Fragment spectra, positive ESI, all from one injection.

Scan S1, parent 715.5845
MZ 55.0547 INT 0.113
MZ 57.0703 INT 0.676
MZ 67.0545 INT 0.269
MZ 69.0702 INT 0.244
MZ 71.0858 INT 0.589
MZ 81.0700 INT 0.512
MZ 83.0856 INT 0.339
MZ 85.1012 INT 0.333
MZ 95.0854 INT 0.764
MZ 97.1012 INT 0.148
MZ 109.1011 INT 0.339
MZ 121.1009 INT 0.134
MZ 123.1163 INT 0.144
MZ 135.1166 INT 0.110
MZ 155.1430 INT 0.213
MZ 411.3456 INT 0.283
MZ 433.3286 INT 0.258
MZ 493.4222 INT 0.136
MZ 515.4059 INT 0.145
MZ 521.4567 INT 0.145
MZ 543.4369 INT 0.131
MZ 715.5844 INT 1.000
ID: Ion C43H80NaO6+, likely [M+Na]+ of C43H80O6; structure open. (p = 0.98). Observed at 326 s.

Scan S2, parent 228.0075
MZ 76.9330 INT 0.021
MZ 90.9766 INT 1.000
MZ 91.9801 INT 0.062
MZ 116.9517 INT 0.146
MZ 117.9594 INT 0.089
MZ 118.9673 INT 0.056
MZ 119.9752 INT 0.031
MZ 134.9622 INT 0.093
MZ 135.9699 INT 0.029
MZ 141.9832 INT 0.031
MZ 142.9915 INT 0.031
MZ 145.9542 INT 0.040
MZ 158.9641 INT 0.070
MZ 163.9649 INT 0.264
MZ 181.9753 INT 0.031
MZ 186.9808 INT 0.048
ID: Likely inorganic or metal-containing ion. (p = 0.80). Observed at 310 s.

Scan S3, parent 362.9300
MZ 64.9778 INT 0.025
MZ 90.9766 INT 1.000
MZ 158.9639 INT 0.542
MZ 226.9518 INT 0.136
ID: Probably not a sample metabolite as such: salt cluster ion, C2H9O10SNa6+. (p = 0.97). Observed at 296 s.

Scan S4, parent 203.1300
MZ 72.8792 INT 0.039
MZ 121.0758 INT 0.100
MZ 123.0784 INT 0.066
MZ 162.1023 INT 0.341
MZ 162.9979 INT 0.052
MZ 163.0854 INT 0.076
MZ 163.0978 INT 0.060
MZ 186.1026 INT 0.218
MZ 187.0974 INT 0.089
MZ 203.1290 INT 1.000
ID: Losses from the precursor: NH3 to 186.1026. Tentative composition C11H15N4+. This scan alone may not settle the call. (p = 0.75). Observed at 289 s.

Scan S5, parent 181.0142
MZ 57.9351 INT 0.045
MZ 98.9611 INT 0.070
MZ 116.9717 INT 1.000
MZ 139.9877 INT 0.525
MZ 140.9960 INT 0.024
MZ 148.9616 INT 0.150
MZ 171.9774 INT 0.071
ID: Likely inorganic or metal-containing ion. (p = 0.80). Observed at 259 s.

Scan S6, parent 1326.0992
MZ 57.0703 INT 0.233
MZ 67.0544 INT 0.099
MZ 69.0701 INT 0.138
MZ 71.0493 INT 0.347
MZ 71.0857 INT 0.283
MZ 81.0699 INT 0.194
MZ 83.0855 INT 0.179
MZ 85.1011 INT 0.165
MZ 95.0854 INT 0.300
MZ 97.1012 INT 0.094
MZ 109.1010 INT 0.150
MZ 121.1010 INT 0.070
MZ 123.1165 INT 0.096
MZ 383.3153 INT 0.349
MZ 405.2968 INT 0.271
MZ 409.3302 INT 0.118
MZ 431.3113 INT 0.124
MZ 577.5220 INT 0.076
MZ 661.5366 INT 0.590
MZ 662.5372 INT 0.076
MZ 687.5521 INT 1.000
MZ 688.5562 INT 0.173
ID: Low-mass fragments fit 109.1010 C8H13+, 95.0854 C7H11+, 85.1011 C6H13+, 83.0855 C6H11+, 81.0699 C6H9+, 71.0857 C5H11+, 69.0701 C5H9+, 57.0703 C4H9+. Observed at 264 s.

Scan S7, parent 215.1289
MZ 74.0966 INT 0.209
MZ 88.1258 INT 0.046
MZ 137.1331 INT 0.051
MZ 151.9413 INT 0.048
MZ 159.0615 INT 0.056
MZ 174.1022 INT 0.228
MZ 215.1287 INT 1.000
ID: Low-mass fragments fit 74.0966 C4H12N+. Candidate ion formulas, none certain: C12H15N4+ (51% of fragment height). Top candidate: [M+H]+ of C12H14N4. Observed at 293 s.

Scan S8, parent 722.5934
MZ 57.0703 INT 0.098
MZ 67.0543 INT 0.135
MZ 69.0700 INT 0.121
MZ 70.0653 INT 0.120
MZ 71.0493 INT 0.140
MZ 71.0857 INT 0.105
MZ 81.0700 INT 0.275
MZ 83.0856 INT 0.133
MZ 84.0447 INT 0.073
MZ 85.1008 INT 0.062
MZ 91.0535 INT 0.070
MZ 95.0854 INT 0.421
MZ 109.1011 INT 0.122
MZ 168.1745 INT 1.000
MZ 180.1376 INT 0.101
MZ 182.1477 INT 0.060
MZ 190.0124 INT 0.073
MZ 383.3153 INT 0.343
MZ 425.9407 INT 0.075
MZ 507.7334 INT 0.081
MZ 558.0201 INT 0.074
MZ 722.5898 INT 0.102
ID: Low-mass fragments fit 168.1745 C11H22N+, 109.1011 C8H13+, 95.0854 C7H11+, 83.0856 C6H11+, 81.0700 C6H9+, 70.0653 C4H8N+, 69.0700 C5H9+, 67.0543 C5H7+. Candidate ion formulas, none certain: C43H80NO7+ (89% of fragment height). Observed at 261 s.

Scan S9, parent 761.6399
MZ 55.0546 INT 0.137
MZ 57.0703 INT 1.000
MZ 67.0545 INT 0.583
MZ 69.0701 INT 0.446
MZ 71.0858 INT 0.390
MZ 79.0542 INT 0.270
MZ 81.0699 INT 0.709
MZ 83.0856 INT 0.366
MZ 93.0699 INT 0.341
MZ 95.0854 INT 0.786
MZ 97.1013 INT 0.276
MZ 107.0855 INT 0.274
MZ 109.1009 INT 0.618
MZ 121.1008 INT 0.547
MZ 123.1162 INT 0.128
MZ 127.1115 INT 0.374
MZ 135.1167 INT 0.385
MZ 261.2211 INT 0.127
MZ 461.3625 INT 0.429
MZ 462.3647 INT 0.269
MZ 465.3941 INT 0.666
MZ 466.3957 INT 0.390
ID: Low-mass fragments fit 121.1008 C9H13+, 109.1009 C8H13+, 95.0854 C7H11+, 81.0699 C6H9+, 71.0858 C5H11+, 69.0701 C5H9+, 67.0545 C5H7+, 57.0703 C4H9+. Observed at 270 s.

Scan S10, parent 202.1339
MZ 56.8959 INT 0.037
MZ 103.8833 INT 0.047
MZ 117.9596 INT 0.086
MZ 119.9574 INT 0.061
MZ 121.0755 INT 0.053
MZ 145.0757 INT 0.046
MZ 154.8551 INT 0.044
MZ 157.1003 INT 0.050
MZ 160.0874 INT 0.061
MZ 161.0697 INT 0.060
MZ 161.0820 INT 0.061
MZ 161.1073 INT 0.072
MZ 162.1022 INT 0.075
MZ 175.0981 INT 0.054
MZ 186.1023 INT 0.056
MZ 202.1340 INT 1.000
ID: Losses from the precursor: C3H6 to 160.0874. Fragments: 162.1022 C9H12N3+, 161.1073 C10H13N2+. Tentative composition C12H16N3+. Observed at 325 s.

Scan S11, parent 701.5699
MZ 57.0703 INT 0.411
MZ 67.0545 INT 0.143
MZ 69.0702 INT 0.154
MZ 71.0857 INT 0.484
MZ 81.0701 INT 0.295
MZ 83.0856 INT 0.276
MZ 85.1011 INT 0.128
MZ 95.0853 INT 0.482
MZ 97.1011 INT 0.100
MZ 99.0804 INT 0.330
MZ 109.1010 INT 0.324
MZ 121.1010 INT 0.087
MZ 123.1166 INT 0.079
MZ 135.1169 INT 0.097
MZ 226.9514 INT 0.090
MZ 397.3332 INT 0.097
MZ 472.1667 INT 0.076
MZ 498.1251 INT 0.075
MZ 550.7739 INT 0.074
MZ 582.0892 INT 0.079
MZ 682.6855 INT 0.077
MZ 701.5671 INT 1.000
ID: Tentative composition C42H78NaO6+. Observed at 276 s.

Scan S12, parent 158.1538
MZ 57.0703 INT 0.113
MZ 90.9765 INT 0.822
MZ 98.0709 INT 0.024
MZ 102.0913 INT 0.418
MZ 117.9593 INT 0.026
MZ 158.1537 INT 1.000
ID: Losses from the precursor: C4H8 to 102.0913. Ion C9H20NO+, likely [M+H]+ of C9H19NO; structure open. Observed at 261 s.

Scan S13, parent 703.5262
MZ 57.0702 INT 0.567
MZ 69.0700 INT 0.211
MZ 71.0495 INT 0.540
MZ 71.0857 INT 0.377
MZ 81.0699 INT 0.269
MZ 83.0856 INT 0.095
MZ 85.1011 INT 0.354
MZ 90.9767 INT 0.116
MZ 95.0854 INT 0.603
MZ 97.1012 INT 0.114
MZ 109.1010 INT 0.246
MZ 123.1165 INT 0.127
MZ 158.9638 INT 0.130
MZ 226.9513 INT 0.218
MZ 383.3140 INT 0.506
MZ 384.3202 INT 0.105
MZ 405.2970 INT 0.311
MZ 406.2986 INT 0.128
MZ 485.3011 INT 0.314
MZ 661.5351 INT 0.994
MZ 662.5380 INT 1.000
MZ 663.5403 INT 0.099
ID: Composition C41H76KO6+; not identified further. Likely class: Glycerolipids. Another ion of the same compound would help confirm this. (p = 0.93). Observed at 262 s.

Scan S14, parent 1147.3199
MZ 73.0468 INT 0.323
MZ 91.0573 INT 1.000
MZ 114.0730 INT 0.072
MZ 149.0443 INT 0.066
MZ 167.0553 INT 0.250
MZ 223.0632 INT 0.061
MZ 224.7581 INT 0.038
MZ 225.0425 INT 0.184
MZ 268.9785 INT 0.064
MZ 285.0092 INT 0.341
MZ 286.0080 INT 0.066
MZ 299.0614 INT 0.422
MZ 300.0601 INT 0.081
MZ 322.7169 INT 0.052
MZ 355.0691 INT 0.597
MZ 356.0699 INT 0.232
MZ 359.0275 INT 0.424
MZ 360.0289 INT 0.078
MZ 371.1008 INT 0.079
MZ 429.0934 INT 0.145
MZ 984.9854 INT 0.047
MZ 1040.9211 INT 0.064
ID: Likely siloxane background ion. (p = 0.95). Observed at 268 s.

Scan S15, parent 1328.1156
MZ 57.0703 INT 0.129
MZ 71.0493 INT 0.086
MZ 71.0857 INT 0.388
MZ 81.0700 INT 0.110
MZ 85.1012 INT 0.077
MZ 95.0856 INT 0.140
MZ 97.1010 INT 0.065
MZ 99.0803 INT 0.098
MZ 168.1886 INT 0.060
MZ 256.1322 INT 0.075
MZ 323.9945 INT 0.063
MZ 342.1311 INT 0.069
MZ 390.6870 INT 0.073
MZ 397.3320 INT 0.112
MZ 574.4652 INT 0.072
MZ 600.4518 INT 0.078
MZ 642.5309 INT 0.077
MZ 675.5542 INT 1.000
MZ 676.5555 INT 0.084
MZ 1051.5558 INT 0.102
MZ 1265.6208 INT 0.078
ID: Composition C80H152NaO12+; not identified further. Another ion of the same compound would help confirm this. Much of the strong signal is not assigned to this ion. Observed at 294 s.

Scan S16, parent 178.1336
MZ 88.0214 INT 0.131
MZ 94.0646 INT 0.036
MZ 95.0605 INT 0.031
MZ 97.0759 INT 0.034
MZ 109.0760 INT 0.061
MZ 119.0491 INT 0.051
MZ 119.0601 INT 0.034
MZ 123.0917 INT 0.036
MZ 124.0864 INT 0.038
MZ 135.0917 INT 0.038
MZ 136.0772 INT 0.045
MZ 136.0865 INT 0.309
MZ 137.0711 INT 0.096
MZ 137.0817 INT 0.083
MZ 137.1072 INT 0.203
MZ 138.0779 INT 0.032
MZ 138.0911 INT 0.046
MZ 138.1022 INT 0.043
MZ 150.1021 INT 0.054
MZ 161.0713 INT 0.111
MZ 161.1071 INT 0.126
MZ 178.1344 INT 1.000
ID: Losses from the precursor: NH3 to 161.1071, C2H4 to 150.1021, C3H6 to 136.0865, C3H9N to 119.0601. Tentative composition C10H16N3+. (p = 0.78). Observed at 276 s.

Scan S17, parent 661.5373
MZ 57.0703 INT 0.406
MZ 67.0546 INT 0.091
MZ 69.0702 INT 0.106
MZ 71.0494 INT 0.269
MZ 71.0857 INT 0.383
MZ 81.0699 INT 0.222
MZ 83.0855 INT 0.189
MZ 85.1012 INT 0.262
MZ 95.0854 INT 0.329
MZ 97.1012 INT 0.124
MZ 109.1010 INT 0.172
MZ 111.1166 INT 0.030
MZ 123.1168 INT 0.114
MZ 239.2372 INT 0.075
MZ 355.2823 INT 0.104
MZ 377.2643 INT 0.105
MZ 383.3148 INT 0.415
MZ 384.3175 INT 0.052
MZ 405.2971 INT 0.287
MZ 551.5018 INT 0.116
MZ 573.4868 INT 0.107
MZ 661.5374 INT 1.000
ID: Ion C39H74NaO6+, likely [M+Na]+ of C39H74O6; structure open. Likely class: Glycerolipids. (p = 0.97). Observed at 273 s.

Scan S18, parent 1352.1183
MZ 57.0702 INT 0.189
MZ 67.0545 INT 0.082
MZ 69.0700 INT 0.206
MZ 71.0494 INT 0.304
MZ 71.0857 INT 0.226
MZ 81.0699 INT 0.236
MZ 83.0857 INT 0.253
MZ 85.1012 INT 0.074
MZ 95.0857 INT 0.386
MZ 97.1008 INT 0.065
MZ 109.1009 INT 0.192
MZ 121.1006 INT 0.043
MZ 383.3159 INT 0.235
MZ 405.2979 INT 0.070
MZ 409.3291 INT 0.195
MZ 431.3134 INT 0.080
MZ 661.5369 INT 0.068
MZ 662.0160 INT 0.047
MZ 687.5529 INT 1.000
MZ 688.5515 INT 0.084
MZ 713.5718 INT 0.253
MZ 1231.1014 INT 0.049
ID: Composition C82H152NaO12+; not identified further. Likely class: Glycerolipids. Another ion of the same compound would help confirm this. (p = 0.98). Observed at 268 s.

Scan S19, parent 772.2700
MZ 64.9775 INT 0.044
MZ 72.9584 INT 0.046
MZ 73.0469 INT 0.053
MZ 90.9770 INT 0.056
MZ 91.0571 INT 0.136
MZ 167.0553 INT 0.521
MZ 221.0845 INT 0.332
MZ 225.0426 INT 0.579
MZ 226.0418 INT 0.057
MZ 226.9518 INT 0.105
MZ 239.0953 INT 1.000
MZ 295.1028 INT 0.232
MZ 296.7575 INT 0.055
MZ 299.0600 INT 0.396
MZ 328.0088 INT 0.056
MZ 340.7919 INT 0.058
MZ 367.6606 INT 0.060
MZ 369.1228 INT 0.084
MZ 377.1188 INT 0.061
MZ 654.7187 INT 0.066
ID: Likely siloxane background ion. (p = 0.95). Observed at 315 s.

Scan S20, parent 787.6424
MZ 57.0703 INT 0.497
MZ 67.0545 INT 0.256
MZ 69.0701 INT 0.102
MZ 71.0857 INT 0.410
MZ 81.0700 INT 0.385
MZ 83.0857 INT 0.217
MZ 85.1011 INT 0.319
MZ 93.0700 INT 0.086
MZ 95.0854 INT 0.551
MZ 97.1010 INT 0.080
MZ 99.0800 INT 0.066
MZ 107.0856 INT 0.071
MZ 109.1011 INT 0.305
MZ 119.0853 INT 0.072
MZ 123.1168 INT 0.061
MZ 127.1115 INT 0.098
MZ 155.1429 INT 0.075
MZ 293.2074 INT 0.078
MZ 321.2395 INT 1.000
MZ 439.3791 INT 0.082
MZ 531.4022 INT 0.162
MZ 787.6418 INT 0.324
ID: Main product ions: 109.1011 C8H13+, 95.0854 C7H11+, 85.1011 C6H13+, 81.0700 C6H9+, 71.0857 C5H11+, 57.0703 C4H9+. Ion C47H88NaO7+, likely [M+Na]+ of C47H88O7; structure open. Likely class: Glycerolipids. (p = 0.83). Observed at 298 s.

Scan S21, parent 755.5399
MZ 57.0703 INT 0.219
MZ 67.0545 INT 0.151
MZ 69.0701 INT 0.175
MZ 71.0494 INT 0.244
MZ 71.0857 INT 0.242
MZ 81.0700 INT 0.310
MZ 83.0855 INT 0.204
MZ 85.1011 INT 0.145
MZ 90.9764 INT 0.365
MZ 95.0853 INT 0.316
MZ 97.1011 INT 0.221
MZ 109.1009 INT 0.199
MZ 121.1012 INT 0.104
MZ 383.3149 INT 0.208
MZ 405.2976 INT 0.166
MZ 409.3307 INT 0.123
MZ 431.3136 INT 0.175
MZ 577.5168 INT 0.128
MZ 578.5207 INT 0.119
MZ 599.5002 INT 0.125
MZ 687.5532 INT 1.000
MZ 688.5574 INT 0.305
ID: Low-mass fragments fit 109.1009 C8H13+, 97.1011 C7H13+, 95.0853 C7H11+, 83.0855 C6H11+, 81.0700 C6H9+, 71.0857 C5H11+, 69.0701 C5H9+, 57.0703 C4H9+. Observed at 265 s.

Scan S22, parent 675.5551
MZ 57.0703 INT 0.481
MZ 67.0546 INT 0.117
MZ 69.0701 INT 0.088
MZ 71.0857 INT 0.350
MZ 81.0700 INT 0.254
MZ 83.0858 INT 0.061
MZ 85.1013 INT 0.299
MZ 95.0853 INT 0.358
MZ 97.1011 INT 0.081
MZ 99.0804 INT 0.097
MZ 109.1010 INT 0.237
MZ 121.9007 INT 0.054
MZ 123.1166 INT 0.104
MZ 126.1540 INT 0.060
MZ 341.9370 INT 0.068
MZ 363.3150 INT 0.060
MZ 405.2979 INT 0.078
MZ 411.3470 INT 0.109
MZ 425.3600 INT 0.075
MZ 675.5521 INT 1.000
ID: Tentative composition C40H76NaO6+. Observed at 270 s.

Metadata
Acquired on: Q Exactive
Method: C18 RP-UHPLC positive, Q Exactive
Run type: blank
Title: cheese cultures - Jan 2018
